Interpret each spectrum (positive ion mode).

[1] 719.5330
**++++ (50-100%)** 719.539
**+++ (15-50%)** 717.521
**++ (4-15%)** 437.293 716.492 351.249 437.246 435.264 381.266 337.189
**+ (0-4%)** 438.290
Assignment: Tentative composition C39H77NO8P+. The selected precursor is its M+1 isotope peak. Retention time: 531 s.

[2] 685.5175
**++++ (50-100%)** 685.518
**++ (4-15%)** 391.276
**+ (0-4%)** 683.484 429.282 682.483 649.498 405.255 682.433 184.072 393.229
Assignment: Tentative composition C39H74O7P+. Another ion of the same compound would help confirm this. Retention time: 533 s.

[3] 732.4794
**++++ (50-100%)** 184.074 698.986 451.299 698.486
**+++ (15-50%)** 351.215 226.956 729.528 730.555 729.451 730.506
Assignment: A weak lead: PS 32:2, C38H70NO10P, [M+H]+. Retention time: 548 s.

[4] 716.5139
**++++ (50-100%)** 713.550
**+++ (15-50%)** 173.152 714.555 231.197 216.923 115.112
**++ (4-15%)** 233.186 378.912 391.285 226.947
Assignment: Tentative composition C39H73NO8P+. The selected precursor is its M+2 isotope peak. Retention time: 558 s.

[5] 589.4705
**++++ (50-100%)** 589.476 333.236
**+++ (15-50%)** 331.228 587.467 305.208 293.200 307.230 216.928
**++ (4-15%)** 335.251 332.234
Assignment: Tentative composition C35H64NaO5+. The selected precursor is its M+2 isotope peak. Retention time: 563 s.

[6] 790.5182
**++++ (50-100%)** 184.074
**+++ (15-50%)** 790.521 [C43H78KNO7P+ precursor] 226.951 [C6H5KO5P+] 787.539 788.569 788.504 787.602
**++ (4-15%)** 164.013 526.272 [C25H46KNO6P+] 756.518
Assignment: Tentative composition C43H78KNO7P+. Another ion of the same compound would help confirm this. Estimated probability 0.56. Retention time: 568 s.

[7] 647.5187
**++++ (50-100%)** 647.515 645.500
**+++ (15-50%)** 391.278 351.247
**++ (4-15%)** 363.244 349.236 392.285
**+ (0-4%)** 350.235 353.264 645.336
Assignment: Tentative composition C38H72NaO6+. Another ion of the same compound would help confirm this. Retention time: 570 s.

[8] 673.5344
**++++ (50-100%)** 391.278 [C22H40NaO4+]
**+++ (15-50%)** 200.953 392.279
**++ (4-15%)** 673.526 226.950 336.930 325.211 327.225 671.509
Assignment: Tentative composition C40H74NaO6+. This scan alone may not settle the call. Estimated probability 0.69. Retention time: 599 s.

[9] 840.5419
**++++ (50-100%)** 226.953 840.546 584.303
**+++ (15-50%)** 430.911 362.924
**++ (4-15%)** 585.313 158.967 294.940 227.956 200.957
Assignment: Tentative composition C47H80NNaO8P+. Another ion of the same compound would help confirm this. Much of the strong signal is not assigned to this ion. Retention time: 639 s.

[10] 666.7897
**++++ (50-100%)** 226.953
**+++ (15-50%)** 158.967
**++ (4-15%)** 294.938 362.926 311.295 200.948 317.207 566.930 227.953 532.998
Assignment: Reads as inorganic or metal-containing ion. Estimated probability 0.80. Retention time: 688 s.

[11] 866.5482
**++++ (50-100%)** 866.549 [C45H82NNaO11P+ precursor] 584.298
**+++ (15-50%)** 226.953 585.301
**++ (4-15%)** 158.964 362.925 256.961 430.909 582.246 [C26H42NNaO10P+] 294.946
Assignment: Tentative composition C45H82NNaO11P+. Another ion of the same compound would help confirm this. Estimated probability 0.56. Retention time: 691 s.

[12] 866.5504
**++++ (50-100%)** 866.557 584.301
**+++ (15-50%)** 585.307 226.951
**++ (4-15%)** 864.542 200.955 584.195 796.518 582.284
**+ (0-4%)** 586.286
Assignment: Tentative composition C45H82NNaO11P+. Another ion of the same compound would help confirm this. Retention time: 729 s.

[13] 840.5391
**++++ (50-100%)** 840.539 [C45H79NO11P+ precursor] 584.297 [C29H47NO9P+]
**+++ (15-50%)** 226.954 838.522 585.303
**++ (4-15%)** 526.292 [C27H45NO7P+] 586.312 [C29H49NO9P+] 148.004 362.922 582.279 [C29H45NO9P+]
Assignment: Tentative composition C45H79NO11P+. Another ion of the same compound would help confirm this. Estimated probability 0.62. Retention time: 731 s.

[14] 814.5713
**++++ (50-100%)** 184.074
**+++ (15-50%)** 755.498 [C45H72O7P+] 200.950
**++ (4-15%)** 226.961 226.945 631.493 146.984 [C4H4O4P+] 158.961 632.512 756.439
Assignment: Tentative composition C48H81NO7P+. Another ion of the same compound would help confirm this. Estimated probability 0.51. Retention time: 741 s.

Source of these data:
Source given for the study: animalia
Instrument: maXis
Preparation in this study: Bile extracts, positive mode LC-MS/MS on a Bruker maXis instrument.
Material: bile
Method: positive mode LC-MS/MS, maXis
Title: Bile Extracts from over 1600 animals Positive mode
